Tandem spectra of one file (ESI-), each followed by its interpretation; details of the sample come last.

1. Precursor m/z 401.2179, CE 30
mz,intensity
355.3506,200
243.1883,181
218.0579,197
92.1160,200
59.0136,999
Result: Tentative composition C20H33O8-. (p = 0.68) The spectrum may be mixed. Eluted at 16.6 min.
Peaks:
  218.0579 = C12H10O4-•
  59.0136 = C2H3O2-

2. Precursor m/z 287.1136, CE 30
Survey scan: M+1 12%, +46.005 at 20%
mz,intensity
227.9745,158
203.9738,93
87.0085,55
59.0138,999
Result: Tentative composition C13H19O7-. (p = 0.56). Eluted at 16.6 min.
Peaks:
  87.0085 = C3H3O3-
  59.0138 = C2H3O2-

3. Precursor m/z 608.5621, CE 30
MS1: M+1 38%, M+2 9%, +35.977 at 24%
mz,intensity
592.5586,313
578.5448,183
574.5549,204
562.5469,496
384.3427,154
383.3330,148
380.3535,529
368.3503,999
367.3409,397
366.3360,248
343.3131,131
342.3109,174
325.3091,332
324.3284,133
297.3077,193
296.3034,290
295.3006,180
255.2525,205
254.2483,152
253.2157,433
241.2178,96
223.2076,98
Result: Tentative composition C38H74NO4-. Eluted at 16.5 min.

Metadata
Organism or sample type: Caenorhabditis elegans
Mass spectrometer: Thermo Orbitrap ID-X Tribrid
This injection: method: negative mode lipidomics, C18; medium: NGM plates with OP50, 51 mM NaCl; material: whole worms (day 1 adults); time: day 1 adult; genotype: wild type; sample source: C.Elegans tissue
Title: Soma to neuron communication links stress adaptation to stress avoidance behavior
